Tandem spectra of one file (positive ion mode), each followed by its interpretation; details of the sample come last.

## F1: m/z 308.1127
MID [5-25%] | 306.1301 306.0956 291.1340 291.0994 290.1507 273.0821 273.0415 265.1570 229.0893 216.9718 215.0705 [C13H11O3+ loss of C2H7NO3] 204.0654 [C11H10NO3+] 187.0506 176.0705 [C10H10NO2+] 175.0719 159.0811 [C11H11O+] 153.1277 151.0762 [C9H11O2+] 149.0624 147.0444 [C9H7O2+] 146.0329 145.0502 [C6H9O4+] 129.0959 126.0130 117.0351 109.0981 105.0336 [C7H5O+] 103.0384 [C4H7O3+] 85.0295
HIGH [25-60%] | 308.1171 236.0910 178.0590 145.0278 [C9H5O2+] 127.0391 [C6H7O3+] 91.0550 [C7H7+]
TOP [60-100%] | 177.0554 [C10H9O3+]
Best ion formula, uncertain: C15H18NO6+. Retention 1.4 min.

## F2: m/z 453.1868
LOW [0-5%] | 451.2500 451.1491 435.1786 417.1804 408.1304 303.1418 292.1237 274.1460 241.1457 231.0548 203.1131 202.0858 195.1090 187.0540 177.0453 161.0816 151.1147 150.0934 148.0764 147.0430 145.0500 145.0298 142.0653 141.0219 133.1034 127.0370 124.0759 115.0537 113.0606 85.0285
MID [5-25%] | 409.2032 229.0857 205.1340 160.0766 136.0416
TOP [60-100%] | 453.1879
Best ion formula, uncertain: C24H30NaO7+. A better scan would help confirm this. Retention 1.3 min.

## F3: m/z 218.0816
LOW [0-5%] | 201.0778 185.0474 174.0898 172.1026 172.0756 [C11H10NO+ loss of CH2O2] 160.0726 159.0676 [C10H9NO+•] 158.0596 [C10H8NO+ loss of C2H4O2] 146.0953 144.0802 [C10H10N+ loss of C2H2O3] 132.0586 131.0742 131.0502 [C9H7O+ loss of C3H5NO2] 130.0658 [C9H8N+ loss of C3H4O3] 105.0337 [C7H5O+] 86.0945
MID [5-25%] | 200.0702 [C12H10NO2+ loss of H2O] 173.0836 [C11H11NO+•]
TOP [60-100%] | 218.0819 [C12H12NO3+ precursor]
[M+H]+ of C12H11NO3; best candidate, uncertain: 2-(1-methyl-4-oxoquinolin-2-yl)acetic acid, Cn1c(CC(=O)O)cc(=O)c2ccccc21. Class: Quinolines and derivatives. Retention 1.5 min.
Ranked candidates for C12H11NO3 [M+H]+: 2-(1-methyl-4-oxoquinolin-2-yl)acetic acid, Cn1c(CC(=O)O)cc(=O)c2ccccc21 (56%); 2-(1-methyl-2-oxoquinolin-4-yl)acetic acid, Cn1c(=O)cc(CC(=O)O)c2ccccc21 (6%); something else (38%)

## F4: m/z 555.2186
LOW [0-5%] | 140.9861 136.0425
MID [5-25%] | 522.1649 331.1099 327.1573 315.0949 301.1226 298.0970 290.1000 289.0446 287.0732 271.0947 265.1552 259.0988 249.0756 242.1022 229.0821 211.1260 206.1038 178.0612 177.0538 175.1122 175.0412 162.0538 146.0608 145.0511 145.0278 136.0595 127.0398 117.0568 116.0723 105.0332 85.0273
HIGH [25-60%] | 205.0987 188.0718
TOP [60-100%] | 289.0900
Low-mass fragments fit 145.0511 C7H5N4+, 127.0398 C6H7O3+. No formula scored well. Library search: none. Retention 1.3 min.

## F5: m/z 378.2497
MID [5-25%] | 376.2425 376.1232 362.2471 361.2465 358.2289 343.2448 336.1452 231.0491 218.0777 216.0627 215.0589 200.1064 [C13H14NO+] 197.1225 186.0935 179.0969 177.0485 174.0943 173.0854 172.1106 161.0970 [C11H13O+] 145.0496 [C6H9O4+] 141.0638 136.0777 131.0854 [C10H11+] 127.0383 [C6H7O3+] 117.0674 116.0719 113.0593 [C6H9O2+] 111.0811 [C7H11O+] 109.0642 [C7H9O+] 105.0175 [C3H5O4+] 85.0290 [C4H5O2+]
HIGH [25-60%] | 378.2481
TOP [60-100%] | 360.2389 [C18H34NO6+ loss of H2O] 342.2300 218.1167
Ion C18H36NO7+, likely [M+H]+ of C18H35NO7; structure open. Class: Pyrrolidines. Retention 1.4 min.

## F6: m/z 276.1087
LOW [0-5%] | 255.1429 229.0513 226.0541 224.1085 214.0777 180.0373 177.0544 [C10H9O3+ loss of CH9NO4] 154.0602 141.0583 110.0704 84.0455
MID [5-25%] | 274.1451 259.0957 258.1014 257.1375 234.0965 [C9H16NO6+ loss of C2H2O] 230.0883 217.1004 216.0789 202.0851 198.0789 191.1117 172.0720 145.1019 144.0800 [C10H10N+] 130.0823 130.0485 112.0727 105.0339 [C7H5O+] 102.0920 [C5H12NO+] 85.0645 [C5H9O+] 84.0820 83.0498 [C5H7O+]
HIGH [25-60%] | 172.0967 [C8H14NO3+]
TOP [60-100%] | 190.1077 [C8H16NO4+ loss of C3H2O3] 144.1030 [C7H14NO2+]
Ion C11H18NO7+, likely [M+H]+ of C11H17NO7; structure open. Class: Carboxylic acids and derivatives. A better scan would help confirm this. Retention 1.4 min.

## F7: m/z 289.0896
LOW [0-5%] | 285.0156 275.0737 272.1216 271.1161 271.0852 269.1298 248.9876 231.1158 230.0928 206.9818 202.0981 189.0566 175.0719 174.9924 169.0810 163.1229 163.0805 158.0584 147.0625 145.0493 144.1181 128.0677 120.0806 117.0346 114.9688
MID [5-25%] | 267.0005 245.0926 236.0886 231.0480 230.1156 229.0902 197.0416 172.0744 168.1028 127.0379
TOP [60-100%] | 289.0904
Low-mass fragments fit 168.1028 C9H14NO2+. No formula scored well. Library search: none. Retention 1.4 min.

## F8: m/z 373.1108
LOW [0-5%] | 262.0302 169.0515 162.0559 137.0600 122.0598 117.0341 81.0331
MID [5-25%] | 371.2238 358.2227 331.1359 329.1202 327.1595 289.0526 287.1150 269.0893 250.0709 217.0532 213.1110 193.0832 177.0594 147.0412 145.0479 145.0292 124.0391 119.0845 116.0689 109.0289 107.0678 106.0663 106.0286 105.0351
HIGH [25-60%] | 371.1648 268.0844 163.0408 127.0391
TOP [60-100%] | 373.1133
Mass differences fit CO2 to 329.1202. Low-mass fragments fit 137.0600 C8H9O2+, 127.0391 C6H7O3+, 109.0289 C6H5O2+. No formula scored well. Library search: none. Retention 1.3 min.

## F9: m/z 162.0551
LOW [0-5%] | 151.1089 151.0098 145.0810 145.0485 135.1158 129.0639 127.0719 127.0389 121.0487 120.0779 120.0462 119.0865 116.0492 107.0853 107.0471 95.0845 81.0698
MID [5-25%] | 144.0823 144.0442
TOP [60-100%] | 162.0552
Ion C9H8NO2+, likely [M+H]+ of C9H7NO2; structure open. Retention 1.4 min.

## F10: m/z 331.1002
LOW [0-5%] | 313.1193 257.0774 229.0853 221.0811 207.0681 205.0845 [C10H14NaO3+] 204.0786 203.0752 201.0578 187.0768 167.0699 [C9H11O3+] 165.0730 161.0607 [C10H9O2+] 151.0780 149.0609 137.0618 125.0605 [C7H9O2+] 98.9751 91.0548 [C7H7+] 86.0965 83.0483 [C5H7O+]
MID [5-25%] | 312.1189 297.0584 287.1092 251.0951 192.0751 191.0696 [C11H11O3+] 177.0541 [C10H9O3+] 169.0465 [C6H10NaO4+] 153.0563 151.1112 [C10H15O+] 145.0655 [C10H9O+] 106.0364
HIGH [25-60%] | 311.1142 105.0336 [C7H5O+]
TOP [60-100%] | 331.1000 [C12H20NaO9+ precursor]
Ion C12H20NaO9+, likely [M+Na]+ of C12H20O9; structure open. A better scan would help confirm this. Retention 1.4 min.

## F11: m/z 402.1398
LOW [0-5%] | 400.1991 145.0289 127.0390
MID [5-25%] | 299.0961 281.0847 177.0549 [C10H9O3+] 155.0536 137.0427
HIGH [25-60%] | 402.1405 [C17H24NO10+ precursor] 298.0923 [C13H16NO7+]
TOP [60-100%] | 280.0827 [C13H14NO6+] 154.0497 [C7H8NO3+] 136.0395 [C7H6NO2+]
Ion C17H24NO10+, likely [M+H]+ of C17H23NO10; structure open. Retention 1.3 min.
Ranked candidates for C17H23NO10 [M+H]+: CC(C)(OC1OC(COC(=O)c2cc(N)ccc2O)C(O)C(O)C1O)C(=O)O (in silico) (16%); CC(CC(=O)O)OC1OC(COC(=O)c2cc(N)ccc2O)C(O)C(O)C1O (in silico) (3%); something else (81%)

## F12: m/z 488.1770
LOW [0-5%] | 326.1255 311.1099 310.1219 239.1301 230.0910 229.0469 219.0887 217.0845 208.0969 201.0538 191.0684 189.0552 188.0702 173.0567 159.0703 147.0448 145.0425 128.0679 127.0386 119.0852
MID [5-25%] | 486.1590 470.1663 [C21H28NO11+ loss of H2O] 452.1575 309.1148 291.1069 272.0909 260.1006 237.0959 229.0862 [C14H13O3+] 190.0863 [C11H12NO2+] 177.0571 142.0524
HIGH [25-60%] | 259.0966 [C15H15O4+]
TOP [60-100%] | 308.1129 [C15H18NO6+] 290.1035 [C15H16NO5+] 236.0922 [C12H14NO4+]
Ion C21H30NO12+, likely [M+H]+ of C21H29NO12; structure open. Retention 1.4 min.

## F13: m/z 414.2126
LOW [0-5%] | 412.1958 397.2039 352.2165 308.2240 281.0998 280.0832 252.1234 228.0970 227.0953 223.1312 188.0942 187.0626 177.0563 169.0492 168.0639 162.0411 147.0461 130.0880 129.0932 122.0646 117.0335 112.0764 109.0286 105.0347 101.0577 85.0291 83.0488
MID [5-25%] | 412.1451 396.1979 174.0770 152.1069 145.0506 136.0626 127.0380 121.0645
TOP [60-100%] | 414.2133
Low-mass fragments fit 162.0411 C6H4N5O+, 152.1069 C9H14NO+, 112.0764 C6H10NO+, 109.0286 C6H5O2+, 85.0291 C4H5O2+. No formula scored well. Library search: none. Retention 1.4 min.

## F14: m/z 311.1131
MID [5-25%] | 309.1765 309.1292 293.1075 275.0850 257.0782 243.1762 231.0689 229.0876 221.0815 [C12H13O4+ loss of C3H6O3] 215.0701 [C13H11O3+ loss of C2H8O4] 207.0690 205.0872 199.1091 189.0563 181.0481 179.0346 [C9H7O4+] 177.0866 176.0464 [C10H8O3+•] 175.0729 163.0749 [C10H11O2+] 160.0529 [C10H8O2+•] 153.0533 149.0591 [C9H9O2+] 145.0652 [C10H9O+] 131.0470 127.0389 [C6H7O3+] 105.0332 [C7H5O+] 103.0386 [C4H7O3+] 85.0679 85.0277 [C4H5O2+] 83.0486 [C5H7O+]
HIGH [25-60%] | 203.0715 [C12H11O3+] 191.0714 [C11H11O3+] 177.0541 [C10H9O3+]
TOP [60-100%] | 311.1136 [C15H19O7+ precursor] 91.0550 [C7H7+]
Composition C15H19O7+; not identified further. A better scan would help confirm this. Retention 1.4 min.

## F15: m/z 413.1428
MID [5-25%] | 413.1478 411.1159 396.2029 396.1794 394.1658 352.2165 282.1033 265.1537 [C12H19N5O2+•] 252.1248 [C14H14N5+] 250.1063 [C11H14N4O3+•] 232.0943 207.0651 [C11H11O4+] 203.0778 [C6H11N4O4+] 175.0781 167.0718 163.0921 145.1219 [C8H17O2+] 130.1579 127.1118 [C8H15O+] 127.0379 [C4H5N3O2+•] 124.0766 [C7H10NO+] 123.0800 [C8H11O+] 121.0651 [C8H9O+] 120.0633 114.0580 105.0182 [C3H5O4+] 103.0393 [C4H7O3+] 81.0350
HIGH [25-60%] | 177.0543 [C10H9O3+] 163.0598 [C6H11O5+] 162.0512 [C4H8N3O4+] 145.0511 [C7H5N4+] 130.0865 [C6H12NO2+]
TOP [60-100%] | 281.1005 [C10H13N6O4+] 174.0756 [C7H12NO4+] 136.0621 [C5H6N5+]
[M+H]+ of C15H20N6O8; best candidate, uncertain: N6-Threonylcarbamoyladenosine, CC(O)C(NC(=O)Nc1ncnc2c1ncn2C1OC(CO)C(O)C1O)C(=O)O. Retention 1.5 min.
Ranked candidates for C15H20N6O8 [M+H]+: N6-Threonylcarbamoyladenosine, CC(O)C(NC(=O)Nc1ncnc2c1ncn2C1OC(CO)C(O)C1O)C(=O)O (60%); CC(O)C(NC(=O)Nc1ncnc2c1ncn2C1(CO)OCC(O)C1O)C(=O)O (4%); something else (36%)

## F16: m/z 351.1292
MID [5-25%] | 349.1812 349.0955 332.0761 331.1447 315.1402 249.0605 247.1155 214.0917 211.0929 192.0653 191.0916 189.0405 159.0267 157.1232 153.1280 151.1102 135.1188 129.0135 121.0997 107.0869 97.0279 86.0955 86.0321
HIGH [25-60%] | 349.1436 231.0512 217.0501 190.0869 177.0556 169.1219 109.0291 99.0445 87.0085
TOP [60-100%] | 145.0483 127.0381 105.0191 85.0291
Low-mass fragments fit 109.0291 C6H5O2+, 99.0445 C5H7O2+, 85.0291 C4H5O2+. No formula scored well. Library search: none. Retention 1.3 min.

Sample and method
Source: Citrus sinensis
Mass spectrometer: maXis 4G
Preparation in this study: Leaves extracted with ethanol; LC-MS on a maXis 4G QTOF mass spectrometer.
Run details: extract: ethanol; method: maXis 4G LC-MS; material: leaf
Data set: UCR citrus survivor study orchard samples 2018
